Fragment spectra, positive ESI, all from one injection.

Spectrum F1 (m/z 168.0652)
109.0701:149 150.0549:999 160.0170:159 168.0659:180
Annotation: Ion C8H10NO3+, likely [M+H]+ of C8H9NO3; structure open. Retention time: 3.3 min. Energy setting: 50.
Annotated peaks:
168.0659 C8H10NO3+ (precursor)
150.0549 C8H8NO2+ (loss of H2O)
Ranked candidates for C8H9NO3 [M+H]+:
25% Pyridoxal, Cc1ncc(CO)c(C=O)c1O
75% none of these

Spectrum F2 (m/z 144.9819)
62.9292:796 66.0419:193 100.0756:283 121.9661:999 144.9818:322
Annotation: Likely inorganic or metal-containing ion. Retention time: 3.3 min. Energy setting: 50.

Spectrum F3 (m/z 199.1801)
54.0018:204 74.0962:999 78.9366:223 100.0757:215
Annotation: Ion C11H23N2O+, likely [M+H]+ of C11H22N2O; structure open. Likely class: Organic carbonic acids and derivatives. Retention time: 3.3 min. Energy setting: 50.
Annotated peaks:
100.0757 C5H10NO+ (loss of C6H13N)
74.0962 C4H12N+ (loss of C7H11NO)
Ranked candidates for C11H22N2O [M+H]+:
37% 3-cyclohexyl-1,1-diethylurea, CCN(CC)C(=O)NC1CCCCC1
63% none of these

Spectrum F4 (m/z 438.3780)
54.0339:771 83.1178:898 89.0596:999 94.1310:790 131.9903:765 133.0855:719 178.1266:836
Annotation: Ion formula probably C23H52NO6+. A better scan would help confirm this. Much of the strong signal is not assigned to this ion. Retention time: 3.3 min. Energy setting: 50.

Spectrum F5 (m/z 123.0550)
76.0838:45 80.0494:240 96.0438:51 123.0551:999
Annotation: Tentatively Nicotinamide, NC(=O)c1cccnc1 or a related isomer (C6H6N2O, [M+H]+). Retention time: 3.3 min. Energy setting: 50.
Annotated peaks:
123.0551 C6H7N2O+ (precursor)
96.0438 C5H6NO+ (loss of HCN)
80.0494 C5H6N+ (loss of HNCO)
Ranked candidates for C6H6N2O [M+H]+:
48% Nicotinamide, NC(=O)c1cccnc1
13% Isonicotinamide, NC(=O)c1ccncc1
39% none of these

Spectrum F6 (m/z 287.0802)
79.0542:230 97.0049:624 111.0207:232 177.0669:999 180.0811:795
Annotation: [M+H]+ of C9H20O6P2; best candidate, uncertain: CCC1(COP(C)(=O)OC)COP(C)(=O)OC1. A better scan would help confirm this. Retention time: 3.3 min. Energy setting: 50.
Annotated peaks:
177.0669 C7H14O3P+ (loss of C2H7O3P)
111.0207 C2H8O3P+ (loss of C7H13O3P)
97.0049 CH6O3P+ (loss of C8H15O3P)
79.0542 C6H7+
Ranked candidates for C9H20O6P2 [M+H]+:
51% CCC1(COP(C)(=O)OC)COP(C)(=O)OC1
49% none of these

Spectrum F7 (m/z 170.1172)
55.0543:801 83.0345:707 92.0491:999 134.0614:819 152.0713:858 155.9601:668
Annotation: Ion formula probably C9H16NO2+. Much of the strong signal is not assigned to this ion. Retention time: 3.3 min. Energy setting: 50.

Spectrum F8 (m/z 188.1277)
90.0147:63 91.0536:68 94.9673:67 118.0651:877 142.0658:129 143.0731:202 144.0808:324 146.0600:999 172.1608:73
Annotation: Ion formula probably C9H18NO3+. A better scan would help confirm this. Much of the strong signal is not assigned to this ion. The spectrum may be mixed. Retention time: 3.3 min. Energy setting: 50.

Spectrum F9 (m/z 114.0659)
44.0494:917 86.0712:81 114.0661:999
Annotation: [M+H]+ of C4H7N3O; probably Creatinine, CN1CC(=O)NC1=N or a near isomer. Retention time: 3.3 min. Energy setting: 50.
Annotated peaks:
114.0661 C4H8N3O+ (precursor)
86.0712 C3H8N3+ (loss of CO)
44.0494 C2H6N+ (loss of C2H2N2O)
Ranked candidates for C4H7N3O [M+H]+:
49% Creatinine, CN1CC(=O)NC1=N
51% none of these

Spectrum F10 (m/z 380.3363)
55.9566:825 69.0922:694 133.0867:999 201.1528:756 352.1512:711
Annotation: Ion formula probably C20H46NO5+. A better scan would help confirm this. Much of the strong signal is not assigned to this ion. Retention time: 3.3 min. Energy setting: 50.

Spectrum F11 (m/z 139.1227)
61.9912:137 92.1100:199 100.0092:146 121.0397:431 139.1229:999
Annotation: Ion formula probably C8H15N2+. Retention time: 3.3 min. Energy setting: 50.

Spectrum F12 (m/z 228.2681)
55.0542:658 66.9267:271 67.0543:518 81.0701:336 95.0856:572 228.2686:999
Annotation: Composition C15H34N+; not identified further. The spectrum may be mixed. Retention time: 3.2 min. Energy setting: 50.

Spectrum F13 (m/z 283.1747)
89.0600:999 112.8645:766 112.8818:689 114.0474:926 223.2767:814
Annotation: Tentatively Hexaethylene glycol, OCCOCCOCCOCCOCCOCCO or a related isomer (C12H26O7, [M+H]+). Much of the strong signal is not assigned to this ion. Retention time: 3.3 min. Energy setting: 50.

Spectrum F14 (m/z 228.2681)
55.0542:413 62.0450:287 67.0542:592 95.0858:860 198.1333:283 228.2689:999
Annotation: Ion formula probably C15H34N+. The spectrum may be mixed. Retention time: 3.3 min. Energy setting: 50.

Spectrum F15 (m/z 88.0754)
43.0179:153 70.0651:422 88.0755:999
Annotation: Ion C4H10NO+, likely [M+H]+ of C4H9NO; structure open. Retention time: 3.3 min. Energy setting: 50.
Annotated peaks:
88.0755 C4H10NO+ (precursor)
70.0651 C4H8N+ (loss of H2O)
43.0179 C2H3O+ (loss of C2H7N)
Ranked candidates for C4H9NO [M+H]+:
24% Dimethylacetamide, CC(=O)N(C)C
7% 3-aminobutan-2-one, CC(=O)C(C)N
4% pyrrolidin-3-ol, OC1CCNC1
3% 2-(1-Aziridinyl)ethanol, OCCN1CC1
62% none of these

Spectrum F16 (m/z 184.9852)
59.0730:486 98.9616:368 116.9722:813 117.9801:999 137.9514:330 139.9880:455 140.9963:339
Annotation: Likely inorganic or metal-containing ion. Retention time: 3.3 min. Energy setting: 50.

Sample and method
Mass spectrometer: Thermo Orbitrap Exploris 240
Run type: pooled QC
Sample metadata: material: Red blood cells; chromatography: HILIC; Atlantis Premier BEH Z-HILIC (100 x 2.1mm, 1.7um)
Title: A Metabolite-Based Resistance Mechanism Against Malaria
